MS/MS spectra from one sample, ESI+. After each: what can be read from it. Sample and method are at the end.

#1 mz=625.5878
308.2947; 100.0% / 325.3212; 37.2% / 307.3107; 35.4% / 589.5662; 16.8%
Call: Composition C38H77N2O4+; not identified further. Retention time: 922 s.

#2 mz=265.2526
265.2522; 100.0% (precursor) / 247.2418; 82.9% / 95.0860; 72.4% (C7H11+) / 97.1016; 66.6% (C7H13+) / 81.0705; 62.8% (C6H9+) / 83.0862; 61.9% (C6H11+) / 135.1168; 54.4% (C10H15+) / 109.1015; 49.2% (C8H13+) / 121.1013; 49.1% (C9H13+) / 149.1324; 42.6% (C11H17+) / 111.1171; 31.4% (C8H15+) / 163.1480; 27.6% (C12H19+) / 93.0704; 26.8% (C7H9+) / 107.0859; 26.5% (C8H11+) / 123.1169; 24.5% (C9H15+) / 177.1635; 19.2% (C13H21+ (loss of C5H12O)) / 97.0653; 15.9% (C6H9O+) / 177.0905; 14.6% / 137.1323; 13.3% (C10H17+) / 79.0549; 13.2% (C6H7+) / 191.1792; 12.6% (C14H23+ (loss of C4H10O)) / 111.0806; 11.5% (C7H11O+) / 151.1481; 11.3% (C11H19+) / 165.1637; 10.7% (C12H21+) / 85.1019; 9.0% (C6H13+) / 85.0655; 7.8% (C5H9O+) / 125.1326; 7.8% (C9H17+) / 149.0231; 7.1% / 99.0809; 6.2% (C6H11O+) / 125.0960; 5.7% (C8H13O+) / 205.1950; 5.2% (C15H25+ (loss of C3H8O)) / 139.1116; 5.2% (C9H15O+) / 113.0963; 5.0% (C7H13O+) / 167.1430; 3.6% (C11H19O+ (loss of C7H14)) / 153.1275; 3.3% / 83.0498; 3.2%
Call: Composition C18H33O+; not identified further. Class: Fatty Acyls. Retention time: 938 s.

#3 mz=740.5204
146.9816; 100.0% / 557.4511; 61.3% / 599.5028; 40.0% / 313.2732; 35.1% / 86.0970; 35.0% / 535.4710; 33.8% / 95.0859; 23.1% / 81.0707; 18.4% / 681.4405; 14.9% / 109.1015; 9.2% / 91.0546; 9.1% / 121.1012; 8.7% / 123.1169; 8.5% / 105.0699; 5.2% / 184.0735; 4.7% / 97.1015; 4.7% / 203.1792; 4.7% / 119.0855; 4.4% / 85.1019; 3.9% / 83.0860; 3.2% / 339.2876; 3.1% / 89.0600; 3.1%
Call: Best ion formula, uncertain: C41H75NO8P+. Retention time: 931 s.

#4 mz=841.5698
625.5191; 100.0% / 339.2892; 82.2% / 102.0554; 65.9% (C4H8NO2+) / 95.0860; 28.3% (C7H11+) / 81.0706; 25.1% (C6H9+) / 184.0734; 24.5% (C5H15NO4P+) / 93.0705; 16.4% (C7H9+) / 83.0861; 14.9% (C6H11+) / 105.0702; 14.4% (C8H9+) / 91.0548; 14.1% (C7H7+) / 119.0855; 13.7% (C9H11+) / 121.1013; 13.5% (C9H13+) / 109.1014; 8.2% (C8H13+) / 79.0548; 7.7% (C6H7+) / 135.1168; 7.6% (C10H15+) / 203.1797; 7.2% (C15H23+) / 133.1016; 7.0% (C10H13+) / 97.1015; 6.4% (C7H13+) / 146.9817; 6.0% / 393.2971; 5.4% (C19H41N2O6+) / 111.1171; 5.3% (C8H15+) / 265.2528; 4.9% (C18H33O+) / 412.8574; 4.0% / 131.0851; 3.9% / 662.9318; 3.7% / 561.5690; 3.7% / 149.1323; 3.5% / 134.9417; 3.3% / 89.1018; 3.2% / 114.1232; 3.2% / 108.0035; 3.1%
Call: Best ion formula, uncertain: C45H82N2O10P+. Another ion of the same compound would help confirm this. Retention time: 937 s.

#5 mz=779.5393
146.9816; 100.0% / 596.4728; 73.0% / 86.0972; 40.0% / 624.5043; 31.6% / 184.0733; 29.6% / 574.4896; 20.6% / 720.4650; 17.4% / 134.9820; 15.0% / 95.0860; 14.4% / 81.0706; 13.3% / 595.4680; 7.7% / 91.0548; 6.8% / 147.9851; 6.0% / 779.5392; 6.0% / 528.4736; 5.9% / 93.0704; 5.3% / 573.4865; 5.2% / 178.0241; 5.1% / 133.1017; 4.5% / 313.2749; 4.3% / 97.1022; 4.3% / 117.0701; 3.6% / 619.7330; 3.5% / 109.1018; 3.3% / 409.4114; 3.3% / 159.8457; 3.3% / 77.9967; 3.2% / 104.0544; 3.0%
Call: Tentatively the lipid PC 34:3 (C42H78NO8P, [M+Na]+). The selected precursor is its M+1 isotope peak. Retention time: 931 s.

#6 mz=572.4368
89.0603; 100.0% (C4H9O2+) / 133.0860; 66.5% (C6H13O3+) / 85.1019; 35.0% (C6H13+) / 177.1120; 14.7% (C8H17O4+) / 87.0444; 10.4% (C4H7O2+) / 141.1633; 4.7% (C10H21+) / 117.0913; 4.6% (C6H13O2+) / 83.0861; 4.1% (C6H11+) / 526.7302; 3.4% / 99.1178; 3.1%
Call: [M+NH4]+ of C28H58O10; a weak lead is CCCCCCCCCCOCCOCCOCCOCCOCCOCCOCCOCCOCCO or something close to it. Class: Organooxygen compounds. Retention time: 933 s.
Possible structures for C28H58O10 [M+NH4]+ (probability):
  0.32 CCCCCCCCCCOCCOCCOCCOCCOCCOCCOCCOCCOCCO
  0.04 CC(C)CCCCCCCOCCOCCOCCOCCOCCOCCOCCOCCOCCO
  0.64 something else

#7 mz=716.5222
575.5027; 100.0% / 184.0734; 62.8% (C5H15NO4P+) / 95.0860; 23.5% (C7H11+) / 81.0705; 19.3% (C6H9+) / 83.0864; 14.7% (C6H11+) / 135.1171; 12.1% (C10H15+) / 121.1013; 11.9% (C9H13+) / 86.0973; 10.3% (C5H12N+) / 109.1017; 9.6% (C8H13+) / 237.2220; 5.8% (C16H29O+) / 107.0859; 4.8% (C8H11+) / 97.1016; 4.6% (C7H13+) / 105.0702; 4.4% (C8H9+) / 265.2520; 4.2% / 146.9819; 3.9% / 339.2877; 3.6% / 386.3417; 3.5% / 280.2642; 3.3% / 133.0858; 3.2% / 163.1470; 3.1%
Call: Composition C39H75NO8P+; not identified further. Class: Glycerophospholipids. Retention time: 928 s.

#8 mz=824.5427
198.0889; 100.0% (C6H17NO4P+) / 102.0554; 35.8% (C4H8NO2+) / 339.2896; 28.0% (C21H39O3+) / 146.9815; 23.5% / 625.5185; 23.2% / 86.0971; 19.5% (C5H12N+) / 95.0861; 14.0% (C7H11+) / 697.4764; 13.8% / 573.4800; 13.4% / 139.0154; 13.1% (C3H8O4P+) / 756.5474; 11.2% / 81.0706; 11.1% (C6H9+) / 199.0930; 10.2% / 91.0548; 10.0% (C7H7+) / 551.4980; 8.7% / 119.0859; 8.7% (C9H11+) / 184.0729; 8.4% / 121.1018; 8.4% (C9H13+) / 109.1017; 8.0% (C8H13+) / 135.1171; 7.0% (C10H15+) / 105.0703; 5.8% (C8H9+) / 93.0704; 5.5% (C7H9+) / 107.0862; 5.3% (C8H11+) / 203.1793; 5.3% (C15H23+) / 79.0549; 5.1% (C6H7+) / 83.0863; 4.9% (C6H11+) / 97.1014; 4.7% (C7H13+)
Call: Ion C45H79NO10P+, likely [M+H]+ of C45H78NO10P; structure open. Class: Glycerophospholipids. Retention time: 934 s.
Possible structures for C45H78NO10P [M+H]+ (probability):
  0.13 CCCCCC=CCC=CCC=CCC=CCCCC(=O)OCC(COP(=O)(O)OCCNCC(=O)O)OC(=O)CCCCCCCC=CCCCCCCCC
  0.08 CCCCCC=CCC=CCC=CCC=CCCCC(=O)OC(COC(=O)CCCCCCCC=CCCCCCCCC)COP(=O)(O)OCCNCC(=O)O (in silico)
  0.79 something else

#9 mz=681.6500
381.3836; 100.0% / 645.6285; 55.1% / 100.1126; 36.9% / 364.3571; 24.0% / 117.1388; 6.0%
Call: Composition C42H85N2O4+; not identified further. Retention time: 932 s.

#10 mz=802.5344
647.4998; 100.0% (C34H73NaO7P+) / 134.9817; 95.8% (CH5NaO4P+) / 619.4703; 74.6% / 178.0238; 62.7% (C3H10NNaO4P+) / 198.0887; 50.1% (C10H14O4+•) / 146.9816; 37.2% (C2H5NaO4P+) / 86.0970; 31.3% (C5H12N+) / 184.0726; 23.4% / 199.0917; 13.6% / 95.0861; 13.4% (C7H11+) / 625.5187; 13.3% / 603.5297; 12.9% / 81.0708; 12.1% (C6H9+) / 743.4619; 6.6% / 759.4915; 6.5% / 93.0702; 5.4% (C7H9+) / 91.0548; 5.1% (C7H7+) / 339.2875; 4.8% (C19H40NaO3+) / 477.2404; 4.4% / 121.1016; 4.2% (C9H13+) / 802.5386; 4.1% (precursor) / 79.0551; 3.9% / 200.0926; 3.9% / 107.0863; 3.3% / 200.9509; 3.2% / 102.0550; 3.0% / 89.9290; 3.0%
Call: Ion C44H78NNaO8P+, likely [M+Na]+ of C44H78NO8P; structure open. A better scan would help confirm this. Retention time: 942 s.

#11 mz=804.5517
621.4859; 100.0% / 146.9818; 66.8% (C2H5NaO4P+) / 649.5176; 66.3% / 86.0970; 42.1% (C5H12N+) / 184.0734; 38.5% / 745.4847; 20.7% / 134.9816; 19.4% (CH5NaO4P+) / 91.0548; 19.3% (C7H7+) / 599.5004; 18.9% / 95.0861; 16.6% (C7H11+) / 81.0704; 15.8% (C6H9+) / 93.0703; 12.9% (C7H9+) / 119.0854; 11.6% (C9H11+) / 117.0703; 9.3% (C9H9+) / 109.1014; 6.6% (C8H13+) / 178.0244; 6.6% (C3H10NNaO4P+) / 131.0858; 6.4% (C10H11+) / 135.1167; 6.3% (C10H15+) / 97.1018; 6.1% (C7H13+) / 804.5462; 5.9% (precursor) / 105.0703; 5.6% (C8H9+) / 621.5869; 5.1% / 79.0550; 4.7% (C6H7+) / 83.0862; 4.7% (C6H11+) / 116.9683; 4.4% / 121.1012; 4.0% (C9H13+) / 313.2730; 3.2% / 339.2912; 3.2%
Call: Best ion formula, uncertain: C44H80NNaO8P+. Class: Glycerophospholipids. Retention time: 924 s.

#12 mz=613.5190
327.2898; 100.0% (C20H39O3+) / 95.0860; 71.3% (C7H11+) / 91.0546; 53.7% (C7H7+) / 81.0706; 48.4% (C6H9+) / 85.1018; 45.6% (C6H13+) / 119.0857; 42.0% (C9H11+) / 93.0704; 36.2% (C7H9+) / 109.1016; 35.9% (C8H13+) / 105.0702; 34.7% (C8H9+) / 79.0549; 34.7% (C6H7+) / 133.1010; 32.3% (C10H13+) / 613.5168; 26.7% (precursor) / 131.0857; 23.8% (C10H11+) / 97.1016; 21.5% (C7H13+) / 117.0700; 20.3% (C9H9+) / 83.0863; 20.0% (C6H11+) / 107.0860; 18.9% (C8H11+) / 121.1013; 12.5% (C9H13+) / 123.1170; 12.2% (C9H15+) / 203.1784; 10.2% / 381.2972; 9.3% / 145.1010; 8.6% (C11H13+) / 135.1170; 8.6% (C10H15+) / 129.0706; 8.2% (C10H9+) / 386.0353; 6.8% / 137.1322; 6.7% (C10H17+) / 253.2524; 6.4% / 143.0848; 6.0% / 164.0285; 5.9% / 273.8755; 5.8% / 186.1756; 5.7% / 147.1159; 5.4% / 97.0655; 5.2% (C6H9O+) / 80.9707; 5.1% / 203.9250; 5.1% / 465.3749; 5.1%
Call: Best ion formula, uncertain: C40H69O4+. Retention time: 939 s.

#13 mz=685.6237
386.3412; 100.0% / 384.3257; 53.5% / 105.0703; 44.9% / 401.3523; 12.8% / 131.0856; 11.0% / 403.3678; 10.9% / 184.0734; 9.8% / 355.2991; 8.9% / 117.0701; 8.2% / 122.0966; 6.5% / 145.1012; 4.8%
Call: Best ion formula, uncertain: C44H81N2O3+. Retention time: 925 s.

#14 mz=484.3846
89.0603; 100.0% (C4H9O2+) / 133.0860; 65.6% (C6H13O3+) / 85.1019; 41.5% (C6H13+) / 177.1118; 20.6% (C8H17O4+) / 83.0863; 7.0% (C6H11+) / 141.1637; 6.5% (C10H21+) / 327.2003; 4.9% / 99.1173; 4.5% (C7H15+) / 117.0911; 4.5% (C6H13O2+) / 467.3570; 4.0%
Call: [M+NH4]+ of C24H50O8; a weak lead is CCCCCCCCCCOCCOCCOCCOCCOCCOCCOCCO or something close to it. Class: Organooxygen compounds. Retention time: 920 s.
Possible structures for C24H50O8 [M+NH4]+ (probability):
  0.54 CCCCCCCCCCOCCOCCOCCOCCOCCOCCOCCO
  0.46 something else

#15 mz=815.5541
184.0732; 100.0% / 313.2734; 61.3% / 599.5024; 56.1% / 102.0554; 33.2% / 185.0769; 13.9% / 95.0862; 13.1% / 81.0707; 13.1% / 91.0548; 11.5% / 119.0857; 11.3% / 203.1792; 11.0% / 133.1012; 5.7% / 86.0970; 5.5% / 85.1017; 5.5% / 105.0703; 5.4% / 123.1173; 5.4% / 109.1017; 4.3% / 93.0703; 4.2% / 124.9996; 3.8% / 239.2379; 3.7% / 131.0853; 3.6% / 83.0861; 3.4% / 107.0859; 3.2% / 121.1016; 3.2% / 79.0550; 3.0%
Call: Small ions: 133.1012 C10H13+, 123.1173 C9H15+, 119.0857 C9H11+, 105.0703 C8H9+, 102.0554 C4H8NO2+, 95.0862 C7H11+, 91.0548 C7H7+, 86.0970 C5H12N+, 85.1017 C6H13+, 81.0707 C6H9+. No formula scored well. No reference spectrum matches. Retention time: 925 s.

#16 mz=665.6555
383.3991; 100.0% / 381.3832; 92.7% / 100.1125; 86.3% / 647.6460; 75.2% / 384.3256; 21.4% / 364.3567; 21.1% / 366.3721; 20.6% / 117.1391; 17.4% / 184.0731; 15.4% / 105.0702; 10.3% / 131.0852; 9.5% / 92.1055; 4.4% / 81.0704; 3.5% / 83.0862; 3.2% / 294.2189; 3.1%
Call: Ion C42H85N2O3+, likely [M+H]+ of C42H84N2O3; structure open. Retention time: 942 s.

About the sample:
Source: Homo sapiens
Acquired on: Exactive (Thermo Scientific)
This injection: strain: HepG2; material: hepatoma cells; treatment: untreated control; extract: chloroform/methanol
Project: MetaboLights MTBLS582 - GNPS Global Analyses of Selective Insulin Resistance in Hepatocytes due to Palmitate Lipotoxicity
